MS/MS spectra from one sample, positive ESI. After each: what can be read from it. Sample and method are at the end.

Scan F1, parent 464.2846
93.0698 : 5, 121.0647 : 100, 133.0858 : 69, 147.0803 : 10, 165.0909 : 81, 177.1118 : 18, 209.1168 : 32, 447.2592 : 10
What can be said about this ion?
Tentatively OCCOCCOCCOCCOCCOCCOCCOCCOc1ccccc1 (C22H38O9, [M+NH4]+). Class: Phenol ethers. Confidence 0.65. It comes off at 283 s.
Structure candidates for C22H38O9 [M+NH4]+, most likely first: OCCOCCOCCOCCOCCOCCOCCOCCOc1ccccc1: 65%; none of these: 35%
Peaks: m/z 93.0698 C7H9+; m/z 121.0647 C8H9O+; m/z 133.0858 C6H13O3+; m/z 147.0803 C10H11O+; m/z 165.0909 C10H13O2+; m/z 177.1118 C8H17O4+; m/z 209.1168 C12H17O3+; m/z 447.2592 C22H39O9+ (loss of NH3)

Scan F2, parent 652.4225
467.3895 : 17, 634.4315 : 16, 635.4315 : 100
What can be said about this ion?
Best ion formula, uncertain: C32H62NO12+. This scan alone may not settle the call. Much of the strong signal is not assigned to this ion. It comes off at 433 s.

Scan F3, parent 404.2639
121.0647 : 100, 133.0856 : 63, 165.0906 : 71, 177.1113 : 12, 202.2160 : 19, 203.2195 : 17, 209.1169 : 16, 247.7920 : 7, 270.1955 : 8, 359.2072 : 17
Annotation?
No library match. Tentative formulas, best first: C20H38NO7+ (score 0.76, explains 71%). Assuming C20H38NO7+: fragment formulas: 359.2072 C18H31O7+, 209.1169 C12H17O3+, 202.2160 C12H28NO+, 177.1113 C8H17O4+, 165.0906 C10H13O2+, 133.0856 C6H13O3+, 121.0647 C8H9O+. Neutral losses: C2H7N to 359.2072. It comes off at 288 s.

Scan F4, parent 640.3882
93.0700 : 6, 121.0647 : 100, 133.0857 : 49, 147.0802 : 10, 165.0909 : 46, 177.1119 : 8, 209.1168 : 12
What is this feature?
[M+NH4]+ of C30H54O13, probably OCCOCCOCCOCCOCCOCCOCCOCCOCCOCCOCCOCCOc1ccccc1. Class: Phenol ethers. Confidence 0.73. It comes off at 279 s.
Structure candidates for C30H54O13 [M+NH4]+, most likely first: OCCOCCOCCOCCOCCOCCOCCOCCOCCOCCOCCOCCOc1ccccc1: 73%; none of these: 27%
Peaks: m/z 93.0700 C7H9+; m/z 121.0647 C8H9O+ (piece *CCOc1ccccc1); m/z 133.0857 C6H13O3+ (piece *CCOCCOCCO); m/z 147.0802 C10H11O+; m/z 165.0909 C10H13O2+ (piece *CCOCCOc1ccccc1); m/z 177.1119 C8H17O4+ (piece *CCOCCOCCOCCO); m/z 209.1168 C12H17O3+ (piece *CCOCCOCCOc1ccccc1)

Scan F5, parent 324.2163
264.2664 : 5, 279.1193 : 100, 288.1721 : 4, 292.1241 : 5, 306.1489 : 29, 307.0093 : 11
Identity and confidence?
Best ion formula, uncertain: C18H30NO4+. Much of the strong signal is not assigned to this ion. It comes off at 473 s.

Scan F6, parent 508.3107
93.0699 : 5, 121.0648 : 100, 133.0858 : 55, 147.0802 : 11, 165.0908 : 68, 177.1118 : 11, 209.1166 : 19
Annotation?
[M+NH4]+ of C24H42O10, probably OCCOCCOCCOCCOCCOCCOCCOCCOCCOc1ccccc1. Class: Phenol ethers. Confidence 0.74. It comes off at 281 s.
Structure candidates for C24H42O10 [M+NH4]+, most likely first: OCCOCCOCCOCCOCCOCCOCCOCCOCCOc1ccccc1: 74%; none of these: 26%
Peaks: m/z 93.0699 C7H9+; m/z 121.0648 C8H9O+ (piece *CCOc1ccccc1); m/z 133.0858 C6H13O3+ (piece *CCOCCOCCO); m/z 147.0802 C10H11O+; m/z 165.0908 C10H13O2+ (piece *CCOCCOc1ccccc1); m/z 177.1118 C8H17O4+ (piece *CCOCCOCCOCCO); m/z 209.1166 C12H17O3+ (piece *CCOCCOCCOc1ccccc1)

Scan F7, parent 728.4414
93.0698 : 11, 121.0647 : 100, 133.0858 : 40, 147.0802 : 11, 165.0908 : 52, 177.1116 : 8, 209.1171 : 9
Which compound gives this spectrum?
Tentatively OCCOCCOCCOCCOCCOCCOCCOCCOCCOCCOCCOCCOCCOCCOc1ccccc1 (C34H62O15, [M+NH4]+). Confidence 0.53. It comes off at 293 s.
Structure candidates for C34H62O15 [M+NH4]+, most likely first: OCCOCCOCCOCCOCCOCCOCCOCCOCCOCCOCCOCCOCCOCCOc1ccccc1: 53%; none of these: 47%
Peaks: m/z 93.0698 C7H9+; m/z 121.0647 C8H9O+; m/z 133.0858 C6H13O3+; m/z 147.0802 C10H11O+; m/z 165.0908 C10H13O2+; m/z 177.1116 C8H17O4+; m/z 209.1171 C12H17O3+

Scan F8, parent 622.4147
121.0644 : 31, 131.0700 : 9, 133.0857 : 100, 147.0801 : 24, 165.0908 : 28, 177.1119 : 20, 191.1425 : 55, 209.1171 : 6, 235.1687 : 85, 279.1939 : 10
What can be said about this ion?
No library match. No formula scored well. Low-mass fragments fit 133.0857 C6H13O3+, 131.0700 C6H11O3+. It comes off at 503 s.

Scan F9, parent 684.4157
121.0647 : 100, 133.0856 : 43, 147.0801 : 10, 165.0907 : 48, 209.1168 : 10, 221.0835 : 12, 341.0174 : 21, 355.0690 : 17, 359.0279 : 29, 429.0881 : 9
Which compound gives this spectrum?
Tentatively OCCOCCOCCOCCOCCOCCOCCOCCOCCOCCOCCOCCOCCOc1ccccc1 (C32H58O14, [M+NH4]+). Confidence 0.60. It comes off at 310 s.
Structure candidates for C32H58O14 [M+NH4]+, most likely first: OCCOCCOCCOCCOCCOCCOCCOCCOCCOCCOCCOCCOCCOc1ccccc1: 60%; none of these: 40%
Peaks: m/z 121.0647 C8H9O+; m/z 133.0856 C6H13O3+; m/z 147.0801 C10H11O+; m/z 165.0907 C10H13O2+; m/z 209.1168 C12H17O3+; m/z 221.0835 C15H11NO+•

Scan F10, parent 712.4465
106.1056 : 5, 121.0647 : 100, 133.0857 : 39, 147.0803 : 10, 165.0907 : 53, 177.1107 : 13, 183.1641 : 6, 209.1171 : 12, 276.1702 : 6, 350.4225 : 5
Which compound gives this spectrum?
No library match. No formula scored well. Low-mass fragments fit 133.0857 C6H13O3+, 121.0647 C8H9O+. It comes off at 312 s.

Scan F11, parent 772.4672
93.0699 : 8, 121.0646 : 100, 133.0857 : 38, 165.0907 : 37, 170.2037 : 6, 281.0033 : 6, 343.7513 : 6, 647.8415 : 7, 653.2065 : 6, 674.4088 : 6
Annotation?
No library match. No formula scored well. Low-mass fragments fit 133.0857 C6H13O3+, 121.0646 C8H9O+, 93.0699 C7H9+. It comes off at 315 s.

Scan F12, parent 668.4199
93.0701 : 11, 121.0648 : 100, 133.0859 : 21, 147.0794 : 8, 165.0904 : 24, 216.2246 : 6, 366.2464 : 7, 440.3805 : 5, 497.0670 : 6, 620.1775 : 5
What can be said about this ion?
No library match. No formula scored well. Low-mass fragments fit 133.0859 C6H13O3+, 121.0648 C8H9O+, 93.0701 C7H9+. It comes off at 296 s.

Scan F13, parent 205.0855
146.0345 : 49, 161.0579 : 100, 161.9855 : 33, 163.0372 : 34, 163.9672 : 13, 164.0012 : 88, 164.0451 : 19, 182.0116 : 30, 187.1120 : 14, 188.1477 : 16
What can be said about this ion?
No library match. No formula scored well. It comes off at 479 s.

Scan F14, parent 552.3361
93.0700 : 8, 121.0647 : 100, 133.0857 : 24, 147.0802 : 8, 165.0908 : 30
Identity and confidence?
[M+NH4]+ of C26H46O11, probably OCCOCCOCCOCCOCCOCCOCCOCCOCCOCCOc1ccccc1. Confidence 0.72. It comes off at 278 s.
Structure candidates for C26H46O11 [M+NH4]+, most likely first: OCCOCCOCCOCCOCCOCCOCCOCCOCCOCCOc1ccccc1: 72%; none of these: 28%
Peaks: m/z 93.0700 C7H9+; m/z 121.0647 C8H9O+ (piece *CCOc1ccccc1); m/z 133.0857 C6H13O3+ (piece *CCOCCOCCO); m/z 147.0802 C10H11O+; m/z 165.0908 C10H13O2+ (piece *CCOCCOc1ccccc1)

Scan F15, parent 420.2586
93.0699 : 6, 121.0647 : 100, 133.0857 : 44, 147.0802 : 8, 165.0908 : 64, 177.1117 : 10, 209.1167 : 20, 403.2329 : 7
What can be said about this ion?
[M+NH4]+ of C20H34O8, probably OCCOCCOCCOCCOCCOCCOCCOc1ccccc1. Class: Phenol ethers. Confidence 0.76. It comes off at 301 s.
Structure candidates for C20H34O8 [M+NH4]+, most likely first: OCCOCCOCCOCCOCCOCCOCCOc1ccccc1: 76%; none of these: 24%
Peaks: m/z 93.0699 C7H9+; m/z 121.0647 C8H9O+ (piece *CCOc1ccccc1); m/z 133.0857 C6H13O3+ (piece *CCOCCOCCO); m/z 147.0802 C10H11O+; m/z 165.0908 C10H13O2+ (piece *CCOCCOc1ccccc1); m/z 177.1117 C8H17O4+ (piece *CCOCCOCCOCCO); m/z 209.1167 C12H17O3+ (piece *CCOCCOCCOc1ccccc1); m/z 403.2329 C20H35O8+ (loss of NH3)

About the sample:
Organism or sample type: Mus musculus
Mass spectrometer: LTQ Orbitrap Velos Pro
Study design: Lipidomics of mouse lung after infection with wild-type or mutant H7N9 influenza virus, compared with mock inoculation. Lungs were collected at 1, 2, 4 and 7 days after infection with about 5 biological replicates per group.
Material: lung
Time: 1 days
Method: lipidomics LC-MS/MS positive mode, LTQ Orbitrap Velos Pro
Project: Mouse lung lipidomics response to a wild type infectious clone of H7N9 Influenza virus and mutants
